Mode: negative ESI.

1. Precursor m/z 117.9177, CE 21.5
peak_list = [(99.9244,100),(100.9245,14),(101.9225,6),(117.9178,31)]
Likely inorganic or metal-containing ion. A better scan would help confirm this. The spectrum may be mixed. RT = 26.4 min

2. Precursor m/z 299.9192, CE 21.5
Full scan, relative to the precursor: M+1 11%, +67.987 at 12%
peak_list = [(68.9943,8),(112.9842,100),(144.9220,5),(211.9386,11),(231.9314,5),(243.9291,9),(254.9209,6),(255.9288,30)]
Likely inorganic or metal-containing ion. RT = 26.4 min

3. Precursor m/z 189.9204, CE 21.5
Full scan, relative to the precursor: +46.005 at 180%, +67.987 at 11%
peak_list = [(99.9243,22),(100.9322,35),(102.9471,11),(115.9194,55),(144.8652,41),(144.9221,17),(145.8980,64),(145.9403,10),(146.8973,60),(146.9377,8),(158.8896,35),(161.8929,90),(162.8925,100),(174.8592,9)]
Likely inorganic or metal-containing ion. RT = 26.4 min

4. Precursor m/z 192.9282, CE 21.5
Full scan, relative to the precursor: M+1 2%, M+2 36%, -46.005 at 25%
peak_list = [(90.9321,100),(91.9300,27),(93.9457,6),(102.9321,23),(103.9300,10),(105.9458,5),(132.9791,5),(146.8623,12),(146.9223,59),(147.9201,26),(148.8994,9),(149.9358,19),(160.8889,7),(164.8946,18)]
Likely inorganic or metal-containing ion. RT = 26.4 min

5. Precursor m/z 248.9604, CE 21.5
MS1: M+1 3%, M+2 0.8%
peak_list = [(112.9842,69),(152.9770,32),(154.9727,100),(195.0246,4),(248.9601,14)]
Likely inorganic or metal-containing ion. RT = 26.4 min

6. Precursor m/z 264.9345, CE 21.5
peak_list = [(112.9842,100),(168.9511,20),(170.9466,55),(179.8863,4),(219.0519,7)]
Likely inorganic or metal-containing ion. RT = 26.5 min

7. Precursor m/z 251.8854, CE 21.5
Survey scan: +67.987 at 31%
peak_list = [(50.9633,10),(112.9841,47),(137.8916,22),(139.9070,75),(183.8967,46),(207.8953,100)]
Likely inorganic or metal-containing ion. RT = 26.5 min

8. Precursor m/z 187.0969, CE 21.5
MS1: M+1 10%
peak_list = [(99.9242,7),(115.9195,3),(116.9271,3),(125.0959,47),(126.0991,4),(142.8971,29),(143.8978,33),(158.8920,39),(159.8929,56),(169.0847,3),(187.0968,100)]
Likely inorganic or metal-containing ion. A better scan would help confirm this. RT = 26.5 min

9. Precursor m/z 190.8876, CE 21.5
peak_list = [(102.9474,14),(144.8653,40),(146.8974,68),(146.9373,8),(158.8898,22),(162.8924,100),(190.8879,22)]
Likely inorganic or metal-containing ion. The spectrum may be mixed. RT = 26.5 min

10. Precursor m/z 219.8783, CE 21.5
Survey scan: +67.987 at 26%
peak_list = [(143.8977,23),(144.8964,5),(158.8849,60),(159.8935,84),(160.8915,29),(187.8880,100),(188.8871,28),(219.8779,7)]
Likely inorganic or metal-containing ion. RT = 26.4 min

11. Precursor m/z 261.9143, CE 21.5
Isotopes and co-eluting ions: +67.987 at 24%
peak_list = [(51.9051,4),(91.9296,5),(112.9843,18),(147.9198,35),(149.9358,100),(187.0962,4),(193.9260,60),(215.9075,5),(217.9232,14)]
Likely inorganic or metal-containing ion. RT = 26.5 min

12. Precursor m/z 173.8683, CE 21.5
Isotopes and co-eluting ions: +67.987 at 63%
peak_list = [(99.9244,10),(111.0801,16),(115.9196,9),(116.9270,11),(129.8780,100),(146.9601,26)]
Likely inorganic or metal-containing ion. RT = 26.5 min

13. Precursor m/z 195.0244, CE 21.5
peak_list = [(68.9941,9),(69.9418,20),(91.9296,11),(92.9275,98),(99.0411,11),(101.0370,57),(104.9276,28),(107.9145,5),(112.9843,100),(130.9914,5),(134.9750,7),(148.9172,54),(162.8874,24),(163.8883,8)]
Likely inorganic or metal-containing ion. The spectrum may be mixed. RT = 26.5 min

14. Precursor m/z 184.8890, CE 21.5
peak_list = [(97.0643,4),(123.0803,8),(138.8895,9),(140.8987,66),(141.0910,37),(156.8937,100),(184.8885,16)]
Precursor loses CO to 156.8937, CO2 to 140.8987. No formula scored well. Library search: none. The spectrum may be mixed. RT = 26.4 min

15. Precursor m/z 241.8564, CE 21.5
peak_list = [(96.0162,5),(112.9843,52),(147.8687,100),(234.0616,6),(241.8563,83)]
Likely inorganic or metal-containing ion. RT = 26.5 min

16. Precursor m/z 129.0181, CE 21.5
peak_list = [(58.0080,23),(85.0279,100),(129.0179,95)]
Likely inorganic or metal-containing ion. A better scan would help confirm this. The spectrum may be mixed. RT = 26.4 min

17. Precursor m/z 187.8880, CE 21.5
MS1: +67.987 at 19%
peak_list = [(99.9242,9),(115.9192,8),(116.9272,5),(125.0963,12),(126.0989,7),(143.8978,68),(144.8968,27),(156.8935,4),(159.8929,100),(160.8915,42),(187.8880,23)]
Likely inorganic or metal-containing ion. RT = 26.5 min

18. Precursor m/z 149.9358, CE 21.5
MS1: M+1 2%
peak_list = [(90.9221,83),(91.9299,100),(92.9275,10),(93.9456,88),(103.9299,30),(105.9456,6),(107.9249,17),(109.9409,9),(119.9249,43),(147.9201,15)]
Likely inorganic or metal-containing ion. RT = 26.5 min

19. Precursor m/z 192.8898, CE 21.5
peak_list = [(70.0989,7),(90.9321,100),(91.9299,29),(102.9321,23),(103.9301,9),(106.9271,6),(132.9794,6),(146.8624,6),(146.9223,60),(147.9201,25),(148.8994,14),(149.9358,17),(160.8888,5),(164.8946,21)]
Likely inorganic or metal-containing ion. The spectrum may be mixed. RT = 26.5 min

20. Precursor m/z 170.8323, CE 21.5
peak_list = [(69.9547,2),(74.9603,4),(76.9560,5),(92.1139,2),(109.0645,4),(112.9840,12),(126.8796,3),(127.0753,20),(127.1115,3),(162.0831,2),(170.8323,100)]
Likely inorganic or metal-containing ion. The spectrum may be mixed. RT = 26.5 min

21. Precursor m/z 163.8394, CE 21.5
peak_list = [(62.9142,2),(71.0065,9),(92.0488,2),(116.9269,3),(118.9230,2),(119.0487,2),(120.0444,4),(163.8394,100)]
Likely inorganic or metal-containing ion. A better scan would help confirm this. RT = 26.5 min

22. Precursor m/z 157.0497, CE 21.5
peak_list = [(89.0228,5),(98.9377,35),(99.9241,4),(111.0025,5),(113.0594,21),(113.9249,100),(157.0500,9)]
Likely inorganic or metal-containing ion. The spectrum may be mixed. RT = 26.4 min

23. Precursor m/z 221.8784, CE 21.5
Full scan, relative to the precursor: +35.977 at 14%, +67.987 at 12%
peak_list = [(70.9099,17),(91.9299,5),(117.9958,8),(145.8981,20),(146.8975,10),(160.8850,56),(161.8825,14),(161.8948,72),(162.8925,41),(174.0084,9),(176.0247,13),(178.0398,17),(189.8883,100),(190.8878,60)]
Likely inorganic or metal-containing ion. RT = 26.5 min

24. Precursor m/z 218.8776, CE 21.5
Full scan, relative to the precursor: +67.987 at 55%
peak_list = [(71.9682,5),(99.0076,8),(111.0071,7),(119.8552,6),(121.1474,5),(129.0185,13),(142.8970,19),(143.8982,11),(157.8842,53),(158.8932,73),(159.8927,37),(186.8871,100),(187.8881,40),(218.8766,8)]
Likely inorganic or metal-containing ion. RT = 26.4 min

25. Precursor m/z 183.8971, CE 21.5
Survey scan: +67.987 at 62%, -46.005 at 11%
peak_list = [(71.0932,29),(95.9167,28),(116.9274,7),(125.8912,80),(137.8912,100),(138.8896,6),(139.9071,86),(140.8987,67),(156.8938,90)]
Likely inorganic or metal-containing ion. RT = 26.5 min

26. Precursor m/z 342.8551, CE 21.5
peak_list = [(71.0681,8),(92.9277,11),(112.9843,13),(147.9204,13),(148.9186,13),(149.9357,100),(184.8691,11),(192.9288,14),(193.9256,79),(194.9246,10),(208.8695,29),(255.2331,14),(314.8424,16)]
Likely inorganic or metal-containing ion. RT = 26.4 min

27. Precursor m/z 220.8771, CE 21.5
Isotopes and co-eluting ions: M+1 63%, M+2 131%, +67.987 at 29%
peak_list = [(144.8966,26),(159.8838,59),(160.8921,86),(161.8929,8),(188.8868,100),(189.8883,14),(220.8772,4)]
Likely inorganic or metal-containing ion. RT = 26.4 min

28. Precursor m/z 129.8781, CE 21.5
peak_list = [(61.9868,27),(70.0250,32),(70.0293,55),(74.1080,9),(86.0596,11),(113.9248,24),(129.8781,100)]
Likely inorganic or metal-containing ion. A better scan would help confirm this. RT = 26.5 min

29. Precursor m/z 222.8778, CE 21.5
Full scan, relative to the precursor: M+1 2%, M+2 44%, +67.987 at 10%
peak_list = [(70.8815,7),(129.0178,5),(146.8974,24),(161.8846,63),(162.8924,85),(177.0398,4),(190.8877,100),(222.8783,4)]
Likely inorganic or metal-containing ion. RT = 26.5 min

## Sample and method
Species: Solanum lycopersicum
MS platform: Thermo Q Exactive Plus Orbitrap
Run details: extract: isopropanol/chloroform/methanol lipid extraction; method: C30 reversed phase, negative mode; material: roots; strain: Moneymaker; treatment: hypoxia (48 h waterlogging); chromatography: Reversed phase; Thermo Accucore C30 (150 x 2.1mm,2.6um)
Study: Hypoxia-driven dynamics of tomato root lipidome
